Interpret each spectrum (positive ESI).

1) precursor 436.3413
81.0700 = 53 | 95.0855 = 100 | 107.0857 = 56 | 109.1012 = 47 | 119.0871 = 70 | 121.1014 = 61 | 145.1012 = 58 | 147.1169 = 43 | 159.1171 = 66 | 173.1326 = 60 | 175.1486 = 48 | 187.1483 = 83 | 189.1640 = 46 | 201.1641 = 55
Composition C26H46NO4+; not identified further. A better scan would help confirm this. (p = 0.90). Retention time: 290 s.

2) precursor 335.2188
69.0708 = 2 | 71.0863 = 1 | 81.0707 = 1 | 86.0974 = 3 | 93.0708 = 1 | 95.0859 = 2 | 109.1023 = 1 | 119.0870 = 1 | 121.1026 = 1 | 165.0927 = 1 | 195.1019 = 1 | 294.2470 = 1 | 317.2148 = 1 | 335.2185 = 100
Fragments with one fitting formula: 95.0859 C7H11+, 93.0708 C7H9+, 86.0974 C5H12N+, 81.0707 C6H9+, 69.0708 C5H9+. Commonly read as 86.0974 (leucine or isoleucine immonium), though other structures fit. Retention time: 292 s.

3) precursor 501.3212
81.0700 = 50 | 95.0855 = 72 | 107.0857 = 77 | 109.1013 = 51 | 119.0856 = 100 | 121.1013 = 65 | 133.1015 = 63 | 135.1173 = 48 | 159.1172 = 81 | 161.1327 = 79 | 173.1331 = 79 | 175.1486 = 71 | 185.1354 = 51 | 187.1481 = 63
Composition C30H45O6+; not identified further. A better scan would help confirm this. (p = 0.98). Retention time: 292 s.

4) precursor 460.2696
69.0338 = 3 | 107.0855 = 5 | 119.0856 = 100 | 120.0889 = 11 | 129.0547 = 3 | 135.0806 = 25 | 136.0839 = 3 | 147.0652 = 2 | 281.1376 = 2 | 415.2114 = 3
Fragments with one fitting formula: 119.0856 C9H11+. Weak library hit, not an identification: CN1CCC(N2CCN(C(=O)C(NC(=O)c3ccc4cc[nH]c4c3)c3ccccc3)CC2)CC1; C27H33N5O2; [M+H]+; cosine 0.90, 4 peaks. Retention time: 294 s.

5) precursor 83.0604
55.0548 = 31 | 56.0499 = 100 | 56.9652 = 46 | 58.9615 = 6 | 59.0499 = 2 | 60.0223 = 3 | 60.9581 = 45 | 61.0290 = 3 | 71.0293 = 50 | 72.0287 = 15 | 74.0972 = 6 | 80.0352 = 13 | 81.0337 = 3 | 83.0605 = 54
Mass differences fit HCN to 56.0499. Composition C4H7N2+; not identified further. A better scan would help confirm this. Retention time: 296 s.

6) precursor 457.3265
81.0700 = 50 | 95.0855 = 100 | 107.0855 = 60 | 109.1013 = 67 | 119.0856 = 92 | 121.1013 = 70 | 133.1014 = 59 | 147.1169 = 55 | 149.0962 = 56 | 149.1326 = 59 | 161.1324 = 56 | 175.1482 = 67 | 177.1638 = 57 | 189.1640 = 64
Composition C29H45O4+; not identified further. A better scan would help confirm this. (p = 0.91). Retention time: 296 s.

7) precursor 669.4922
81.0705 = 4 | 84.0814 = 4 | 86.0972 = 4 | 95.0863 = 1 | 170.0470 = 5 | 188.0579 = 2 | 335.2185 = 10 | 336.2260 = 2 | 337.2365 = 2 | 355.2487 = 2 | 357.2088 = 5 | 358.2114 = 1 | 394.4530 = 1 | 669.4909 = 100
Fragments with one fitting formula: 95.0863 C7H11+, 86.0972 C5H12N+, 84.0814 C5H10N+, 81.0705 C6H9+. Commonly read as 86.0972 (leucine or isoleucine immonium), 84.0814 (lysine or pipecolate immonium), though other structures fit. Retention time: 299 s.

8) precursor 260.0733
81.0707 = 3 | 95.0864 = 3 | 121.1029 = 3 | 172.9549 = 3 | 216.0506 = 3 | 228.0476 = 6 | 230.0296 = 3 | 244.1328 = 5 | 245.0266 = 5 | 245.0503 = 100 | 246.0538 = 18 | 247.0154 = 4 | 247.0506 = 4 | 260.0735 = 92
Best ion formula, uncertain: C14H14NO2S+. (p = 0.53). Retention time: 302 s.

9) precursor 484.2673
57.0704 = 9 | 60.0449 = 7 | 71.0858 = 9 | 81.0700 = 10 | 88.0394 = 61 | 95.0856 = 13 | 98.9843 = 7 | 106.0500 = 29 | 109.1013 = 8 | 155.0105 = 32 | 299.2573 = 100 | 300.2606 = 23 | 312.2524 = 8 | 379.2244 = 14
Tentatively the lipid LPS 15:0 (C21H42NO9P, [M+H]+). (p = 0.59). Retention time: 302 s.

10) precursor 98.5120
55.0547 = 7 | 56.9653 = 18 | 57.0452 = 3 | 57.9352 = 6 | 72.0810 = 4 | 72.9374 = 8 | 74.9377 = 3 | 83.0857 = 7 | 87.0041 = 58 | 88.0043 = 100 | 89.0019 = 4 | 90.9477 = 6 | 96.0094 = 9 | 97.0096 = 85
Not annotated. Retention time: 304 s.

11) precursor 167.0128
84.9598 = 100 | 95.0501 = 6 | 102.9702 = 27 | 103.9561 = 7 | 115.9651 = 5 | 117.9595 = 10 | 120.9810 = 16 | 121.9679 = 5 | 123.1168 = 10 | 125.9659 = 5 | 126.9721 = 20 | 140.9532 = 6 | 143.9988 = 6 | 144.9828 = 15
Likely inorganic or metal-containing ion. (p = 0.80). Retention time: 304 s.

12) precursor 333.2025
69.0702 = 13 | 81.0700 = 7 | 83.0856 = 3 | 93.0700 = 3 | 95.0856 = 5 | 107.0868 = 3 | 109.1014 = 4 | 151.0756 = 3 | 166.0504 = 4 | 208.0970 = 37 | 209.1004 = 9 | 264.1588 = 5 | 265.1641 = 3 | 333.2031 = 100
Best ion formula, uncertain: C18H30NaO4+. Retention time: 305 s.

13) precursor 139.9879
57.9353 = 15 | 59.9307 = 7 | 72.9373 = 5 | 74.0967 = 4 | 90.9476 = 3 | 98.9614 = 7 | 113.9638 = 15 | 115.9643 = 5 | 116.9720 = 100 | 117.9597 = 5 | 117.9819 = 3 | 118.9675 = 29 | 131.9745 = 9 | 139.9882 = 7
Likely inorganic or metal-containing ion. (p = 0.80). Retention time: 306 s.

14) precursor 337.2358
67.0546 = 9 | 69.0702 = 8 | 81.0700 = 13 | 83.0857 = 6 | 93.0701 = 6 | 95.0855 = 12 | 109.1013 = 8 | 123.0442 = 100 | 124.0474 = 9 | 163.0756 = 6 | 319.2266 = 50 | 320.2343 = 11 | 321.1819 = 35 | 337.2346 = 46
Mass differences fit H2O to 319.2266. Ion C20H33O4+, likely [M+H]+ of C20H32O4; structure open. (p = 0.70). Retention time: 307 s.

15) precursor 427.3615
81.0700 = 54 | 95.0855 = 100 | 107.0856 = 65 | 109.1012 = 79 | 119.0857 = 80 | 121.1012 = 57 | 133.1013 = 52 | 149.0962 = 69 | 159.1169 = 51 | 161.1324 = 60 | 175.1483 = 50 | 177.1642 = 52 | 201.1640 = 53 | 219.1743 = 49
Fragments with one fitting formula: 133.1013 C10H13+, 119.0857 C9H11+, 109.1012 C8H13+, 107.0856 C8H11+, 81.0700 C6H9+. Candidate ion formulas, none certain: C23H47N4O3+, score 0.51. If right, neutral C23H46N4O3, [M+H]+. Retention time: 307 s.

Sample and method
Sample origin: Mus musculus
Mass spectrometer: Q-Exactive
Study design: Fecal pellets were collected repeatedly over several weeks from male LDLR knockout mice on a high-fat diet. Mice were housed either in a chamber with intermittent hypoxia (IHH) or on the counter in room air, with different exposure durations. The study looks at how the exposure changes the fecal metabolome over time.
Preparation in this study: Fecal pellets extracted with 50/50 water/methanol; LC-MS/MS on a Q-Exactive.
Material: feces
Extract: 50/50 water/methanol
Cage: 1
Setting: In chamber
Medium: high-fat diet
Latitude and longitude as deposited: 32.84 N, 117.26 W
Dose: 8 weeks
Genotype: LDLR knockout
Time: collection 1
Treatment: intermittent hypoxia (IHH)
Project: Mouse Fecal Metabolites
Repository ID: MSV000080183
